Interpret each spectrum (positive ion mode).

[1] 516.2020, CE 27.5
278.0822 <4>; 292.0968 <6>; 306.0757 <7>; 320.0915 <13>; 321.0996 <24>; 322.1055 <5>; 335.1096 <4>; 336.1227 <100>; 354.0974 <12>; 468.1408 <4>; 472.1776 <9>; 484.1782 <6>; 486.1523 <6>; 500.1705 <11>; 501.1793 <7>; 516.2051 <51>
Best ion formula, uncertain: C30H30NO7+.
Peak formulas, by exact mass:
292.0968: C18H14NO3+
306.0757: C18H12NO4+
320.0915: C19H14NO4+
321.0996: C19H15NO4+•
336.1227: C20H18NO4+
354.0974: C19H16NO6+
472.1776: C28H26NO6+
500.1705: C29H26NO7+
516.2051: precursor

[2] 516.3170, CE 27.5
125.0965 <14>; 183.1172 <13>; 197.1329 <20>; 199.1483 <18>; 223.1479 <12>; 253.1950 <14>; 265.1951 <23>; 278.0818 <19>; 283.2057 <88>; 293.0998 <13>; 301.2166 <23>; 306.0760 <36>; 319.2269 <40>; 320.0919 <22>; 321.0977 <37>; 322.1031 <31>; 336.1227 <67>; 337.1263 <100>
Best ion formula, uncertain: C26H46NO9+. Some main peaks are unassigned, so the spectrum may be mixed.

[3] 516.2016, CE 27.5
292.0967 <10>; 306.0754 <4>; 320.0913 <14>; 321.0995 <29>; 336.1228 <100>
Tentative formulas, best first: C30H30NO7+ (score 0.67, explains 100%). If right, neutral C30H29NO7, [M+H]+. Assuming C30H30NO7+: fragment formulas: 336.1228 C20H18NO4+, 320.0913 C19H14NO4+, 306.0754 C18H12NO4+, 292.0967 C18H14NO3+.

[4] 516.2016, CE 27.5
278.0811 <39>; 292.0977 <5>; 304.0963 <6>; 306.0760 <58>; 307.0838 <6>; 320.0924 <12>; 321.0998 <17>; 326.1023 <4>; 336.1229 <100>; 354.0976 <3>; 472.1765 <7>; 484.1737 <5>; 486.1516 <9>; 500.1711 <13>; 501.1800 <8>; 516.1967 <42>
Best ion formula, uncertain: C30H30NO7+.
Peak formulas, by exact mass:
278.0811: C17H12NO3+
292.0977: C18H14NO3+
304.0963: C19H14NO3+
306.0760: C18H12NO4+
320.0924: C19H14NO4+
321.0998: C19H15NO4+•
326.1023: C18H16NO5+
336.1229: C20H18NO4+
472.1765: C28H26NO6+
500.1711: C29H26NO7+
516.1967: precursor

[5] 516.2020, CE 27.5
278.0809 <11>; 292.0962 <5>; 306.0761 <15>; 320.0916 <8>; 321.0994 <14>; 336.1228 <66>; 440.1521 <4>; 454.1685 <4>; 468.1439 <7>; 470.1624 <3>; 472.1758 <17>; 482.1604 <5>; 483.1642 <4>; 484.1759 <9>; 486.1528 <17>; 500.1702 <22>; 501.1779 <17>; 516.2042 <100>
Best ion formula, uncertain: C30H30NO7+.
Peak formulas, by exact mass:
278.0809: C17H12NO3+
292.0962: C18H14NO3+
306.0761: C18H12NO4+
320.0916: C19H14NO4+
321.0994: C19H15NO4+•
336.1228: C20H18NO4+
468.1439: C28H22NO6+
472.1758: C28H26NO6+
482.1604: C29H24NO6+
484.1759: C29H26NO6+
500.1702: C29H26NO7+
501.1779: C29H27NO7+•
516.2042: precursor

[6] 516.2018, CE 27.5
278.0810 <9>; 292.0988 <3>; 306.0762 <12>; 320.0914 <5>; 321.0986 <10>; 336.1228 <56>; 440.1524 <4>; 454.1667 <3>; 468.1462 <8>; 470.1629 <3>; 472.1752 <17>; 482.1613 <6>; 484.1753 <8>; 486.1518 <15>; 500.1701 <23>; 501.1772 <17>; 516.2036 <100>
Best ion formula, uncertain: C30H30NO7+.
Peak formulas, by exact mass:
278.0810: C17H12NO3+
306.0762: C18H12NO4+
320.0914: C19H14NO4+
321.0986: C19H15NO4+•
336.1228: C20H18NO4+
454.1667: C28H24NO5+
468.1462: C28H22NO6+
472.1752: C28H26NO6+
482.1613: C29H24NO6+
484.1753: C29H26NO6+
500.1701: C29H26NO7+
501.1772: C29H27NO7+•
516.2036: precursor

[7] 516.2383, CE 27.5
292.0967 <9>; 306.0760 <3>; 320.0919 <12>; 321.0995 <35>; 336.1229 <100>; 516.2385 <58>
Best ion formula, uncertain: C31H34NO6+.
Peak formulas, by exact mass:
292.0967: C18H14NO3+
320.0919: C19H14NO4+
321.0995: C19H15NO4+•
336.1229: C20H18NO4+
516.2385: precursor

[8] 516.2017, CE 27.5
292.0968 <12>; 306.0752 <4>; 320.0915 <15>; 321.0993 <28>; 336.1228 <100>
Tentative formulas, best first: C30H30NO7+ (score 0.83, explains 100%). If right, neutral C30H29NO7, [M+H]+. Assuming C30H30NO7+: fragment formulas: 336.1228 C20H18NO4+, 320.0915 C19H14NO4+, 292.0968 C18H14NO3+.

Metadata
Species named by the depositors: Coptis chinensis
MS platform: Q Exactive
Dataset: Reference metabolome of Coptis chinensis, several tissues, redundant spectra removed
